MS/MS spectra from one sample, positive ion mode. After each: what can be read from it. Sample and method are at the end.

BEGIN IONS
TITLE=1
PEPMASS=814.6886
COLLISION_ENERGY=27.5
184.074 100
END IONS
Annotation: [M+H]+ of SM 42:2;O2, C47H93N2O6P. What was isolated is the M+1 isotope of that ion. The spectrum may be mixed. Observed at 841 s.

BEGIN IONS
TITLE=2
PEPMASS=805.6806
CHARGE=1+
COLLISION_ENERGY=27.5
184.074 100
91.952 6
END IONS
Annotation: Ion C45H94N2O7P+, likely [M+H]+ of C45H93N2O7P; structure open. Observed at 845 s.
Peak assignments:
- 184.074: C5H15NO4P+

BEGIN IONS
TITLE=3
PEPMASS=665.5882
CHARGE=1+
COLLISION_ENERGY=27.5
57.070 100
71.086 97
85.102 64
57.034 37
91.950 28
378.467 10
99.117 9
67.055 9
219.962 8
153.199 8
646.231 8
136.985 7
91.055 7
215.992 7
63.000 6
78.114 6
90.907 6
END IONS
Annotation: Tentative formulas, best first: C45H77O3+ 0.55. If right, neutral C45H76O3, [M+H]+. If C45H77O3+: main product ions: 99.117 C7H15+, 91.055 C7H7+, 85.102 C6H13+, 71.086 C5H11+, 67.055 C5H7+, 57.070 C4H9+, 57.034 C3H5O+. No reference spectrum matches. Observed at 824 s.

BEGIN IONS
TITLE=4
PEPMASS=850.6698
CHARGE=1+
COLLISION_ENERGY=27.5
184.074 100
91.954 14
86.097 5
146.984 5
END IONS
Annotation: Likely the lipid PC O-42:5 (C50H92NO7P, [M+H]+). Observed at 842 s.
Peak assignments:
- 86.097: C5H12N+
- 146.984: C4H4O4P+
- 184.074: C5H15NO4P+

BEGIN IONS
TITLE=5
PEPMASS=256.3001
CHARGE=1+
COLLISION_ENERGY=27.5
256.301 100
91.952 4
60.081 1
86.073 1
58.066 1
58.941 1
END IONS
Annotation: Composition C17H38N+; not identified further. Observed at 818 s.

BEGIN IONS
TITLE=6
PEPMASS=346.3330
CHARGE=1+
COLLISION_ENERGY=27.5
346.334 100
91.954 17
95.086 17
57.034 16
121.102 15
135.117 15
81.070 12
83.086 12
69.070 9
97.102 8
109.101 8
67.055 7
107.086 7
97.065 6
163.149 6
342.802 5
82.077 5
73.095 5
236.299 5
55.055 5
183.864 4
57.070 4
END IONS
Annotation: Fragments with one fitting formula: 135.117 C10H15+, 121.102 C9H13+, 109.101 C8H13+, 107.086 C8H11+, 97.102 C7H13+, 95.086 C7H11+, 83.086 C6H11+, 81.070 C6H9+, 69.070 C5H9+, 67.055 C5H7+, 57.070 C4H9+, 57.034 C3H5O+, 55.055 C4H7+. No formula scored well. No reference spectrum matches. Observed at 809 s.

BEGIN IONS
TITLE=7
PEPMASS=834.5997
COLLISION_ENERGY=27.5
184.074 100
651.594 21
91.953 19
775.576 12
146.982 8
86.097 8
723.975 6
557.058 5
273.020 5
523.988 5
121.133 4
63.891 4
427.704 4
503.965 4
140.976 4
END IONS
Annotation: Ion C48H85NO8P+, likely [M+H]+ of C48H84NO8P; structure open. Observed at 835 s.
Peak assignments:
- 86.097: C5H12N+
- 184.074: C5H15NO4P+
- 651.594: C41H79O5+

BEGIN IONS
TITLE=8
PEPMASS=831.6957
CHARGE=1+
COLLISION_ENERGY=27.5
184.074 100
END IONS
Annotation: Ion formula probably C47H96N2O7P+. This scan alone may not settle the call. Observed at 832 s.
Peak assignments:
- 184.074: C5H15NO4P+

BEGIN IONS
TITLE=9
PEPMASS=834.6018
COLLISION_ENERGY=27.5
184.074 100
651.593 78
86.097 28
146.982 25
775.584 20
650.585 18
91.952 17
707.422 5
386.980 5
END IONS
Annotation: Ion formula probably C46H86NNaO8P+. This ion alone may not settle the call. The spectrum may be mixed. Observed at 813 s.
Peak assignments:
- 86.097: C5H12N+
- 146.982: C2H5NaO4P+
- 775.584: C44H83NNaO6P+•

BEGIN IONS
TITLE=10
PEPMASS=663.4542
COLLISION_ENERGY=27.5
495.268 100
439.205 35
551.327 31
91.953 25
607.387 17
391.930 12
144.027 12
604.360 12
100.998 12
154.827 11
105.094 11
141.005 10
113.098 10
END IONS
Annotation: [M+H]+ of C42H63O4P; best candidate, uncertain: Tris(2,4-di-tert-butylphenyl)phosphate, CC(C)(C)c1ccc(OP(=O)(Oc2ccc(C(C)(C)C)cc2C(C)(C)C)Oc2ccc(C(C)(C)C)cc2C(C)(C)C)c(C(C)(C)C)c1. This scan alone may not settle the call. The spectrum may be mixed. Observed at 809 s.
Peak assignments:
- 439.205: C26H32O4P+
- 495.268: C30H40O4P+
- 551.327: C34H48O4P+
Chance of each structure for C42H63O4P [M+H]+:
- Tris(2,4-di-tert-butylphenyl)phosphate, CC(C)(C)c1ccc(OP(=O)(Oc2ccc(C(C)(C)C)cc2C(C)(C)C)Oc2ccc(C(C)(C)C)cc2C(C)(C)C)c(C(C)(C)C)c1, p=0.64
- tris(3,5-ditert-butylphenyl) phosphate, CC(C)(C)c1cc(OP(=O)(Oc2cc(C(C)(C)C)cc(C(C)(C)C)c2)Oc2cc(C(C)(C)C)cc(C(C)(C)C)c2)cc(C(C)(C)C)c1, p=0.06
- other, p=0.30

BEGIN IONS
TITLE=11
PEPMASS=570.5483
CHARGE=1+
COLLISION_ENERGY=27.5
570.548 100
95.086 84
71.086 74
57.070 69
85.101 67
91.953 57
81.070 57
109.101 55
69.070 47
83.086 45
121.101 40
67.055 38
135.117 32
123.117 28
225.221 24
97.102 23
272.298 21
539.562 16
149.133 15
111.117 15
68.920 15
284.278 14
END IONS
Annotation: Fragments with one fitting formula: 149.133 C11H17+, 135.117 C10H15+, 123.117 C9H15+, 121.101 C9H13+, 111.117 C8H15+, 109.101 C8H13+, 97.102 C7H13+, 95.086 C7H11+, 85.101 C6H13+, 83.086 C6H11+, 81.070 C6H9+, 71.086 C5H11+, 69.070 C5H9+, 67.055 C5H7+, 57.070 C4H9+. Tentative formulas, best first: C35H72NO4+ 0.42. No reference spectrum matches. Observed at 827 s.

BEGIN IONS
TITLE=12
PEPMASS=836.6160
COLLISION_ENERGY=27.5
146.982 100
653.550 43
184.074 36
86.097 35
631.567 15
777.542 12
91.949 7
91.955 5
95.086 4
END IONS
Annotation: Ion C46H88NNaO8P+, likely [M+Na]+ of C46H88NO8P; structure open. Class: Glycerophospholipids. Observed at 812 s.
Peak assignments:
- 86.097: C5H12N+
- 95.086: C7H11+
- 146.982: C2H5NaO4P+
- 777.542: C43H79NaO8P+ (C3H9N lost)

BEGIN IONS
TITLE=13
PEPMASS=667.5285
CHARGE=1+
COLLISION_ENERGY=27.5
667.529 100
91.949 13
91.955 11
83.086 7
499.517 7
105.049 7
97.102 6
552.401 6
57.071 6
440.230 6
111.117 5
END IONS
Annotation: Ion formula probably C41H72NaO5+. This ion alone may not settle the call. Observed at 845 s.

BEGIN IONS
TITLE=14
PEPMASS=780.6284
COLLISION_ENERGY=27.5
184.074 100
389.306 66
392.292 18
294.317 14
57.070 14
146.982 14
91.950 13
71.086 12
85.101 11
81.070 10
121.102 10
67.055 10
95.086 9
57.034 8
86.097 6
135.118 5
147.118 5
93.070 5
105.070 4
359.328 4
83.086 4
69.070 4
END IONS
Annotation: A weak lead: PC O-38:3, C46H88NO7P, [M+H-H2O]+. This ion alone may not settle the call. The spectrum may be mixed. Observed at 839 s.
Peak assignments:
- 57.034: C3H5O+
- 57.070: C4H9+
- 67.055: C5H7+
- 69.070: C5H9+
- 71.086: C5H11+
- 81.070: C6H9+
- 83.086: C6H11+
- 85.101: C6H13+
- 86.097: C5H12N+
- 93.070: C7H9+
- 95.086: C7H11+
- 105.070: C8H9+
- 121.102: C9H13+
- 135.118: C10H15+
- 147.118: C11H15+
- 184.074: C5H15NO4P+
- 294.317: C20H40N+
- 389.306: C25H41O3+
- 392.292: C20H43NO4P+

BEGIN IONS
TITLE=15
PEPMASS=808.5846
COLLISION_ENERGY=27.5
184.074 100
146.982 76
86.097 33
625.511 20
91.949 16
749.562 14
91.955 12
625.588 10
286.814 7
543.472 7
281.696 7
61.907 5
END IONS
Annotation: Ion formula probably C44H84NNaO8P+. This scan alone may not settle the call. Observed at 832 s.
Peak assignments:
- 86.097: C5H12N+
- 146.982: C2H5NaO4P+

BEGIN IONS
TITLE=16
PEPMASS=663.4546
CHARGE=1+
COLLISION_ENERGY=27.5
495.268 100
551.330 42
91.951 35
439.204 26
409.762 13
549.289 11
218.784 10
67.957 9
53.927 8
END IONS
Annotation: [M+H]+ of C42H63O4P; best candidate, uncertain: Tris(2,4-di-tert-butylphenyl)phosphate, CC(C)(C)c1ccc(OP(=O)(Oc2ccc(C(C)(C)C)cc2C(C)(C)C)Oc2ccc(C(C)(C)C)cc2C(C)(C)C)c(C(C)(C)C)c1. This scan alone may not settle the call. Observed at 839 s.
Peak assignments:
- 439.204: C26H32O4P+
- 495.268: C30H40O4P+
- 551.330: C34H48O4P+
Chance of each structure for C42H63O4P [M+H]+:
- Tris(2,4-di-tert-butylphenyl)phosphate, CC(C)(C)c1ccc(OP(=O)(Oc2ccc(C(C)(C)C)cc2C(C)(C)C)Oc2ccc(C(C)(C)C)cc2C(C)(C)C)c(C(C)(C)C)c1, p=0.64
- tris(3,5-ditert-butylphenyl) phosphate, CC(C)(C)c1cc(OP(=O)(Oc2cc(C(C)(C)C)cc(C(C)(C)C)c2)Oc2cc(C(C)(C)C)cc(C(C)(C)C)c2)cc(C(C)(C)C)c1, p=0.06
- other, p=0.30

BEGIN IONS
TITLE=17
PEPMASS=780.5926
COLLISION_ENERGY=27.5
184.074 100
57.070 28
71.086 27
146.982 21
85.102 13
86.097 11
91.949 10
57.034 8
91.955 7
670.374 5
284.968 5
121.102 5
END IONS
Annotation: Ion C45H83NO7P+, likely [M+H]+ of C45H82NO7P; structure open. Class: Glycerophospholipids. This scan alone may not settle the call. The spectrum may be mixed. Observed at 825 s.
Peak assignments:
- 57.034: C3H5O+
- 57.070: C4H9+
- 71.086: C5H11+
- 85.102: C6H13+
- 86.097: C5H12N+
- 121.102: C9H13+
- 184.074: C5H15NO4P+

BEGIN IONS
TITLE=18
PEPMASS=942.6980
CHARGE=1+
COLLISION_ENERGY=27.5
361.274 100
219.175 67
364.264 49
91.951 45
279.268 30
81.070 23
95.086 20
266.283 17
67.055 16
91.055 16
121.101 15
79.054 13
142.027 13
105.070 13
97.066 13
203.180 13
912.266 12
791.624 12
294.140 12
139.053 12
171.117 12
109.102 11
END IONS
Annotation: Fragments with one fitting formula: 171.117 C13H15+, 121.101 C9H13+, 109.102 C8H13+, 105.070 C8H9+, 95.086 C7H11+, 91.055 C7H7+, 81.070 C6H9+, 79.054 C6H7+, 67.055 C5H7+. Commonly read as 91.055 (benzyl or tropylium), though other structures fit. No formula scored well. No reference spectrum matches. Observed at 816 s.

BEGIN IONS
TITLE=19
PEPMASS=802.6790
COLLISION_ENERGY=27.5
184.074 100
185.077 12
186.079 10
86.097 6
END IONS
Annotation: A weak lead: SM 40:2;O2, C45H89N2O6P, [M+NH4]+. This ion alone may not settle the call. The spectrum may be mixed. Observed at 835 s.
Peak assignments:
- 86.097: C5H12N+
- 184.074: C5H15NO4P+

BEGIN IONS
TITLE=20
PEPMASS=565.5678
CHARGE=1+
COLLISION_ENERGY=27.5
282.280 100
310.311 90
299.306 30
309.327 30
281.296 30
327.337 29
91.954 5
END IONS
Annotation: Likely N-[2-(hexadecanoylamino)ethyl]octadecanamide, CCCCCCCCCCCCCCCCCC(=O)NCCNC(=O)CCCCCCCCCCCCCCC or a close isomer (C36H72N2O2, [M+H]+). Observed at 827 s.
Peak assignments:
- 281.296: C18H37N2+
- 282.280: C18H36NO+
- 299.306: C18H39N2O+
- 309.327: C20H41N2+
- 310.311: C20H40NO+
- 327.337: C20H43N2O+
Chance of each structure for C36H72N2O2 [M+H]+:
- N-[2-(hexadecanoylamino)ethyl]octadecanamide, CCCCCCCCCCCCCCCCCC(=O)NCCNC(=O)CCCCCCCCCCCCCCC, p=0.73
- other, p=0.27

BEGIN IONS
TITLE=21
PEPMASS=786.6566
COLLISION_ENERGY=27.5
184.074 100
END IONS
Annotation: Likely the lipid SM 40:2;O2 (C45H89N2O6P, [M+H]+). What was isolated is the M+1 isotope of that ion. The spectrum may be mixed. Observed at 835 s.

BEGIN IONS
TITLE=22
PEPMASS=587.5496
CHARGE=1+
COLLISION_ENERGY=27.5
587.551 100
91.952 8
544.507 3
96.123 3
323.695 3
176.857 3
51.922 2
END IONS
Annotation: Composition C36H72N2NaO2+; not identified further. This ion alone may not settle the call. Observed at 827 s.

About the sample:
Sample origin: Mus musculus
Acquired on: Thermo Q Exactive Orbitrap
Sample metadata: medium: control diet; material: blood plasma; treatment: dimethyl fumarate; diet: ctrl; sample source: Plasma; chromatography: Reversed phase; Thermo Acclaim C30 (150 x 2.1mm,3um)
Study: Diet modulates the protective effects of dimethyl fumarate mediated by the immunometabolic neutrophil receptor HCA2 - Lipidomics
